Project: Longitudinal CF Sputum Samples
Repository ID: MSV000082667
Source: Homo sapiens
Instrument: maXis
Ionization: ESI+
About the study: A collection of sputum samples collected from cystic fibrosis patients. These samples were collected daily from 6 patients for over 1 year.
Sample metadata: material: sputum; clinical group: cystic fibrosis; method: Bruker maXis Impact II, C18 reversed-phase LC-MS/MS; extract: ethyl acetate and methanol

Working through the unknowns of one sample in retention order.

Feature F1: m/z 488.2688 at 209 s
86.0936, 161; 129.1030, 158; 197.1284, 252 [C10H17N2O2+]; 199.0716, 168; 201.1226, 1000 [C9H17N2O3+]; 215.1404, 202 [C13H17N3+•]; 216.0957, 141; 217.0803, 153 [C8H13N2O5+]; 242.1491, 287 [C11H20N3O3+]; 243.1316, 227
What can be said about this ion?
Ion C21H38N5O8+, likely [M+H]+ of C21H37N5O8; structure open. Confidence 0.85.

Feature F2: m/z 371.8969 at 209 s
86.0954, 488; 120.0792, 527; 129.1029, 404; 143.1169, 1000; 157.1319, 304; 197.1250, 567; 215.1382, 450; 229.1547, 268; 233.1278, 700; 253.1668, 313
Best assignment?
By mass alone: 86.0954 C5H12N+. Formula: undetermined. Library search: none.

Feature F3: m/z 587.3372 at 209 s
136.0744, 280 [C8H10NO+]; 186.1231, 451 [C8H16N3O2+]; 201.1215, 373; 215.1392, 373; 217.0801, 255 [C8H13N2O5+]; 229.1519, 482; 243.1336, 1000; 244.0928, 336; 344.1765, 299 [C10H26N5O8+]; 357.1760, 582 [C15H25N4O6+]
Annotation?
Ion formula probably C26H47N6O9+. A better scan would help confirm this. Confidence 0.54.

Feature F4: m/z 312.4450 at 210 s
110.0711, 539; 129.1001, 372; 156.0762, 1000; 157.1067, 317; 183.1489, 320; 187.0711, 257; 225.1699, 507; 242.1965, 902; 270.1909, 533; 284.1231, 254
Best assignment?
Formula: undetermined. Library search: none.

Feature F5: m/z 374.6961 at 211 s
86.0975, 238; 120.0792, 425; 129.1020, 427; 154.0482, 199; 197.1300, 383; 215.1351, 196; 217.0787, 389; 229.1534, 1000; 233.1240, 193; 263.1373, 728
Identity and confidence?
By mass alone: 129.1020 C6H13N2O+. Formula: undetermined. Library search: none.

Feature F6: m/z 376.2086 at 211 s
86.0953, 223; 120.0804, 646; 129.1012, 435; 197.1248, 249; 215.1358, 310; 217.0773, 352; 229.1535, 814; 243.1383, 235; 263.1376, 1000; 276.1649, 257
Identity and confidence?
By mass alone: 120.0804 C8H10N+, 86.0953 C5H12N+. Formula: undetermined. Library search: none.

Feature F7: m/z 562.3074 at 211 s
116.0712, 251; 129.1012, 224 [C6H13N2O+]; 136.0752, 332 [C8H10NO+]; 171.0766, 733 [C7H11N2O3+]; 189.0843, 451; 197.1279, 216 [C10H17N2O2+]; 201.1210, 175; 215.1399, 348 [C13H17N3+•]; 300.1193, 1000; 318.1307, 218 [C14H22O8+•]
What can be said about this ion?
Ion formula probably C24H44N5O10+. Confidence 0.72.

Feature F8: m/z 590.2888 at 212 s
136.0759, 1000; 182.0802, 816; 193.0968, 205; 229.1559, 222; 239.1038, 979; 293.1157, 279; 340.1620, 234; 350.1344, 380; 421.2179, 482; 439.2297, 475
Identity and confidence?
By mass alone: 136.0759 C8H10NO+. Formula: undetermined. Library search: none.

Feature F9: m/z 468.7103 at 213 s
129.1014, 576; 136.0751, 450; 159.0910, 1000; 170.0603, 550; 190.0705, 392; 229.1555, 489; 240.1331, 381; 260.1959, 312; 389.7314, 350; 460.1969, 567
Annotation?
By mass alone: 159.0910 C10H11N2+, 136.0751 C8H10NO+. Formula: undetermined. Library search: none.

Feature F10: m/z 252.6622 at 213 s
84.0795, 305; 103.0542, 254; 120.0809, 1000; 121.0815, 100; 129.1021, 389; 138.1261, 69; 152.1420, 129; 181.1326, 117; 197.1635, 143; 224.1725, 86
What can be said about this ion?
Formula: undetermined. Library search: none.

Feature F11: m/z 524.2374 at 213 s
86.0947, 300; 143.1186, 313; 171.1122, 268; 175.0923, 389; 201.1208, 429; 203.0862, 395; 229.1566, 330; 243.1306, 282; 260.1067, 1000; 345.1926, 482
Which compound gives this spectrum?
By mass alone: 171.1122 C8H15N2O2+. Formula: undetermined. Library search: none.

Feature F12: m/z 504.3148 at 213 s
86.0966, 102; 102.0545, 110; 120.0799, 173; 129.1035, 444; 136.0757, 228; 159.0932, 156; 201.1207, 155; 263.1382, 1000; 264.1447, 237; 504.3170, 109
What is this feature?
By mass alone: 136.0757 C8H10NO+, 120.0799 C8H10N+, 102.0545 C4H8NO2+, 86.0966 C5H12N+. Formula: undetermined. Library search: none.

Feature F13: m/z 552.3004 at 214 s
120.0807, 180 [C8H10N+]; 229.1165, 177 [C10H17N2O4+]; 258.1444, 1000 [C11H20N3O4+]; 295.1647, 352 [C15H23N2O4+]; 297.1548, 285 [C13H21N4O4+]; 325.1476, 456 [C14H21N4O5+]; 343.2312, 170 [C16H31N4O4+]; 371.2267, 284 [C17H31N4O5+ loss of C9H11NO3]; 550.7911, 188; 552.3026, 187 [C26H42N5O8+ (precursor)]
Which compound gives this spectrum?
Ion formula probably C26H42N5O8+. A better scan would help confirm this. Confidence 0.76.

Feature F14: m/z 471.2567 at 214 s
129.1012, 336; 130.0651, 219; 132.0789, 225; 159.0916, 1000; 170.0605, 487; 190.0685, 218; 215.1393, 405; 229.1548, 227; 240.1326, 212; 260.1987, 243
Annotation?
By mass alone: 130.0651 C9H8N+. Formula: undetermined. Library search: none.

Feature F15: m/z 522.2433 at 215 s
120.0784, 224; 127.0865, 494 [C6H11N2O+]; 143.1179, 829 [C7H15N2O+]; 150.0569, 200 [C5H12NO2S+]; 175.0888, 798 [C7H15N2OS+]; 189.0681, 177; 201.1223, 181 [C9H17N2O3+]; 203.0843, 907; 260.1056, 1000; 345.1952, 235
What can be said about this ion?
Ion formula probably C21H40N5O6S2+. Confidence 0.69.

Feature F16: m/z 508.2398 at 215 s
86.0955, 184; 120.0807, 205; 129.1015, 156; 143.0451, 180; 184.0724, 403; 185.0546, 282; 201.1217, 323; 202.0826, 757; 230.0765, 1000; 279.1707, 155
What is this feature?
By mass alone: 120.0807 C8H10N+, 86.0955 C5H12N+. Formula: undetermined. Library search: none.

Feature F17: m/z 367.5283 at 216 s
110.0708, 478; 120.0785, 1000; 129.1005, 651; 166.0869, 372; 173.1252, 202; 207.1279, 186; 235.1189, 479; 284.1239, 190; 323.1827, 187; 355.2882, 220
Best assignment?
By mass alone: 110.0708 C5H8N3+. Formula: undetermined. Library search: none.

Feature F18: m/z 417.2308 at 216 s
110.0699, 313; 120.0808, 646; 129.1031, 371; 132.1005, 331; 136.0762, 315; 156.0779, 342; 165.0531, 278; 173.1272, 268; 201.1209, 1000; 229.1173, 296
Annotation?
By mass alone: 120.0808 C8H10N+. Formula: undetermined. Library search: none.

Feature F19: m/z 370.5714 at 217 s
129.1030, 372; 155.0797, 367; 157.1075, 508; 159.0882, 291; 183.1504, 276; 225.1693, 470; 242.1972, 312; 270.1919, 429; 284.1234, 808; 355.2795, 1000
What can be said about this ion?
By mass alone: 157.1075 C6H13N4O+. Formula: undetermined. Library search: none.

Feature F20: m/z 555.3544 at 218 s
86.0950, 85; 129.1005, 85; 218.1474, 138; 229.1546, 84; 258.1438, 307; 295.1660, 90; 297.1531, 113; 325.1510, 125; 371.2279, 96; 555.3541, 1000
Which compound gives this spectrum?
Formula: undetermined. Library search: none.

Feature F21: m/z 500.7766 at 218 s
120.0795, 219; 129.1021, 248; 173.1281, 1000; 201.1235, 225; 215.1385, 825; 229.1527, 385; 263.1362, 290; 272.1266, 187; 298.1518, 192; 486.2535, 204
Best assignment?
By mass alone: 129.1021 C6H13N2O+, 120.0795 C8H10N+. Formula: undetermined. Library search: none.

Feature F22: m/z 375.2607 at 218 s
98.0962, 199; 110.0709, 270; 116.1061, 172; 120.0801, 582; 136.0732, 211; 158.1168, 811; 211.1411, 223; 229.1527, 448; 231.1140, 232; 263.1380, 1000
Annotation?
By mass alone: 158.1168 C8H16NO2+, 120.0801 C8H10N+, 110.0709 C5H8N3+, 98.0962 C6H12N+. Formula: undetermined. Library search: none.

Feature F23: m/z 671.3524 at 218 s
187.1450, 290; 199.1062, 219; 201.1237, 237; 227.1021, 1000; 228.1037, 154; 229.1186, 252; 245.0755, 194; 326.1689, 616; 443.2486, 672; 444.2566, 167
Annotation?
Formula: undetermined. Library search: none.

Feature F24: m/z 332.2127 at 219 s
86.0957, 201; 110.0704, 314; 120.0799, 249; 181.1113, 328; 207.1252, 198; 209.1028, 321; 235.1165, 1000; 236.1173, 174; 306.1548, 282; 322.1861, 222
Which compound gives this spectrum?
By mass alone: 120.0799 C8H10N+, 110.0704 C5H8N3+, 86.0957 C5H12N+. Formula: undetermined. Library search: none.

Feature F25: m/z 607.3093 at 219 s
120.0808, 1000 [C8H10N+]; 136.0745, 668 [C8H10NO+]; 157.1332, 743 [C8H17N2O+]; 177.1019, 824 [C10H13N2O+]; 185.1275, 977 [C9H17N2O2+]; 201.0870, 618; 205.0966, 940 [C11H13N2O2+]; 242.1479, 883 [C11H20N3O3+]; 263.1406, 660; 361.2225, 642 [C19H29N4O3+]
Identity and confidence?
Ion C28H43N6O9+, likely [M+H]+ of C28H42N6O9; structure open. Confidence 0.73.

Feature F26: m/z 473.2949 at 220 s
86.0961, 265 [C5H12N+]; 120.0789, 252; 129.1013, 205 [C6H13N2O+]; 136.0768, 261; 197.1260, 193; 201.1232, 320 [C9H17N2O3+]; 215.1382, 1000 [C10H19N2O3+]; 229.1150, 330; 231.1148, 178 [C18H15+]; 243.1328, 483 [C11H19N2O4+]
Annotation?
Ion formula probably C22H41N4O7+. A better scan would help confirm this. Confidence 0.77.

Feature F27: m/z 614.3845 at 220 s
101.0700, 303 [C4H9N2O+]; 157.1331, 478 [C8H17N2O+]; 185.1283, 374 [C9H17N2O2+]; 200.1021, 598 [C8H14N3O3+]; 299.1716, 328; 313.1861, 773 [C14H25N4O4+]; 314.1884, 424 [C23H24N+]; 341.1828, 309 [C17H27NO6+•]; 384.2229, 1000 [C17H30N5O5+]; 483.2936, 406
What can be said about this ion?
[M+H]+ of C28H51N7O8; a weak lead is CCC(C)C(NC(=O)C(NC(=O)C(C)NC(=O)C(C)N)C(C)C)C(=O)NC(CCC(N)=O)C(=O)NC(CC(C)C)C(=O)O or something close to it. Class: Carboxylic acids and derivatives. Confidence 0.51.

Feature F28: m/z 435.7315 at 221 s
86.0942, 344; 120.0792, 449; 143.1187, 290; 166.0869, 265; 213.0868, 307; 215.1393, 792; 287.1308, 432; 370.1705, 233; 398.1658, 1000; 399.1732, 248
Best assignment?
Formula: undetermined. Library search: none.

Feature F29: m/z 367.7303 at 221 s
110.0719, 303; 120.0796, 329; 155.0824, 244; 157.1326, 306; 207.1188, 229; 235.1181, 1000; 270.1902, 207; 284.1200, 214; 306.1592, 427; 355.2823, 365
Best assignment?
By mass alone: 120.0796 C8H10N+. Formula: undetermined. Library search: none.

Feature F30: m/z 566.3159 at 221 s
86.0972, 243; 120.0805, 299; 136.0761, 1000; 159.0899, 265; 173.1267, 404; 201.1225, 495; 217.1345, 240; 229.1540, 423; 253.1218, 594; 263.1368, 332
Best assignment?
By mass alone: 120.0805 C8H10N+. Formula: undetermined. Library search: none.
